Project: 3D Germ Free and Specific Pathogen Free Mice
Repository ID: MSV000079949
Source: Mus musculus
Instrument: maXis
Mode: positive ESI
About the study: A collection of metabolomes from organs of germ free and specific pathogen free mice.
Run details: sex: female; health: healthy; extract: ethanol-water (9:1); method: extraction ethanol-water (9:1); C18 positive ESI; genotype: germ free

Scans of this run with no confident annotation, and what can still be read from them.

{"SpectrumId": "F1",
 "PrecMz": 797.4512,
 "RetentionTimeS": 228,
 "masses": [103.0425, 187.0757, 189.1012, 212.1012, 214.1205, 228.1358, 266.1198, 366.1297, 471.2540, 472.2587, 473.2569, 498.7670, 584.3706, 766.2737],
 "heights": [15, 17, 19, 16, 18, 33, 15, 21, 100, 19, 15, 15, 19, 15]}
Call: Best ion formula, uncertain: C35H61N10O11+. A better scan would help confirm this. (p = 0.71).
Peak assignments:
  m/z 103.0425 C7H5N+•
  m/z 187.0757 C12H11O2+

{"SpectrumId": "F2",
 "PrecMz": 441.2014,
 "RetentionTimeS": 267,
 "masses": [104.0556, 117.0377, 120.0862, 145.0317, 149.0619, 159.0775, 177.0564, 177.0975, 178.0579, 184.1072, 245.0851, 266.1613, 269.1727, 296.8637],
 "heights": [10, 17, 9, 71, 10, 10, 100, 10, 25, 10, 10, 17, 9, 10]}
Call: Likely Diferuloyl putrescine, COc1cc(C=CC(=O)NCCCCNC(=O)C=Cc2ccc(O)c(OC)c2)ccc1O or a close isomer (C24H28N2O6, [M+H]+).

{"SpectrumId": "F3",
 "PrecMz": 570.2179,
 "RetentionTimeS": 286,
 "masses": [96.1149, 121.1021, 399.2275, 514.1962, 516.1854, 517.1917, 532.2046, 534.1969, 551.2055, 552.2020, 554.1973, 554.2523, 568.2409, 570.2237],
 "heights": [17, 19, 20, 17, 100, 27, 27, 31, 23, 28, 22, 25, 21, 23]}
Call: Mass differences fit 2 H2O to 534.1969, 3 H2O to 516.1854. Low-mass fragments fit 121.1021 C9H13+. No confident formula. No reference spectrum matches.

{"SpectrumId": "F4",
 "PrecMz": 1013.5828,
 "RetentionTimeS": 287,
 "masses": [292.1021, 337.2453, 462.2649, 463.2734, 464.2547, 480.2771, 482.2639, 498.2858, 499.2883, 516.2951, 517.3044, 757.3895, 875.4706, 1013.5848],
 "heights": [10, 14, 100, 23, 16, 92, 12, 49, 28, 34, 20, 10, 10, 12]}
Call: Best ion formula, uncertain: C52H89N2O13S2+. This ion alone may not settle the call. (p = 0.77).
Peak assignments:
  m/z 875.4706 C43H75N2O12S2+
  m/z 1013.5848 precursor

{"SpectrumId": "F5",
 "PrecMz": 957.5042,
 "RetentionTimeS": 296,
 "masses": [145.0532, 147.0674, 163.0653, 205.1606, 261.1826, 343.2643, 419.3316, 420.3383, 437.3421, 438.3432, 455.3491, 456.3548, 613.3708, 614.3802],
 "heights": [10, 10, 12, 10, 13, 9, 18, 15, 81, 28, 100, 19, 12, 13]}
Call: Ion formula C48H77O19+; adduct and structure open. A better scan would help confirm this. (p = 0.96).
Peak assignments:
  m/z 343.2643 C23H35O2+
  m/z 419.3316 C30H43O+
  m/z 420.3383 C30H44O+•
  m/z 437.3421 C30H45O2+
  m/z 455.3491 C30H47O3+
  m/z 613.3708 C36H53O8+
  m/z 614.3802 C36H54O8+•
Chance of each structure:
  13% CC1OC(OC2C(OC3C(OC4CCC5(C)C(CCC6(C)C5C(=O)C=C5C7CC(C)(C)CC(O)C7(C)CCC56C)C4(C)CO)OC(C(=O)O)C(O)C3O)OC(CO)C(O)C2O)C(O)C(O)C1O as [M+H]+
  4% CC1OC(OC2CC(C)(C)CC3C4=CC(=O)C5C6(C)CCC(OC7OC(C(=O)O)C(O)C(O)C7OC7OC(CO)C(O)C(O)C7O)C(C)(CO)C6CCC5(C)C4(C)CCC23C)C(O)C(O)C1O as [M+H]+
  3% CC1OC(OC2C(OC3C(OC4CCC5(C)C(CCC6(C)C5CC=C5C7CC(C)(CO)C(O)C(O)C7(C)CCC56C)C4(C)CO)OC(C(=O)O)C(O)C3O)OC(CO)C(O)C2O)C(O)C(O)C1O as [M+H-H2O]+
  3% CC1OC(OC2C(OC3C(OC4CCC5(C)C(CCC6(C)C5CC=C5C7CC(C)(C)CC(O)C7(C)CC(=O)C56C)C4(C)CO)OC(C(=O)O)C(O)C3O)OC(CO)C(O)C2O)C(O)C(O)C1O as [M+H]+
  3% CC1OC(OC2C(OC3C(OC4CCC5(C)C(CCC6(C)C5CC=C5C7CC8(C)CC(OC8O)C7(C)CCC56C)C4(C)CO)OC(C(=O)O)C(O)C3O)OC(CO)C(O)C2O)C(O)C(O)C1O as [M+H]+
  74% something else

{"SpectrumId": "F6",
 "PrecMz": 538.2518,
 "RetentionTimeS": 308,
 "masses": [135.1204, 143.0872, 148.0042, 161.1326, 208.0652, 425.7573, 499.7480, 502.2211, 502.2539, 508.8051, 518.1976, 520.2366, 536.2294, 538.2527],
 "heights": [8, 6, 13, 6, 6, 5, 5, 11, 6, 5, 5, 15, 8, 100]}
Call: Low-mass fragments fit 161.1326 C12H17+. No confident formula. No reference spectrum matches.

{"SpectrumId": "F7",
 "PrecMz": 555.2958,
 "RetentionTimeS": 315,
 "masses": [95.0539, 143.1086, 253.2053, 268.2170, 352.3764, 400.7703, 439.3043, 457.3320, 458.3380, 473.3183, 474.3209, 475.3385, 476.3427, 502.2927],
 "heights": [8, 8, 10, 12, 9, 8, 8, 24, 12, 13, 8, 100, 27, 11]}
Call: Likely formula C27H48O8S ([M+Na]+, ion C27H48NaO8S+). Class: Steroids and steroid derivatives. (p = 0.81).
Peak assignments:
  m/z 475.3385 C27H48NaO5+ (loss of SO3)

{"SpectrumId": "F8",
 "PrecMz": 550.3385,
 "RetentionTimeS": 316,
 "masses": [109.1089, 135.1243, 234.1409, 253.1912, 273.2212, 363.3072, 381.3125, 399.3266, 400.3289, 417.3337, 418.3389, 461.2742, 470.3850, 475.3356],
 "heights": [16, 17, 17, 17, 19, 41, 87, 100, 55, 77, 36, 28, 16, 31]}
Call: Likely formula C27H48O8S ([M+NH4]+, ion C27H52NO8S+).
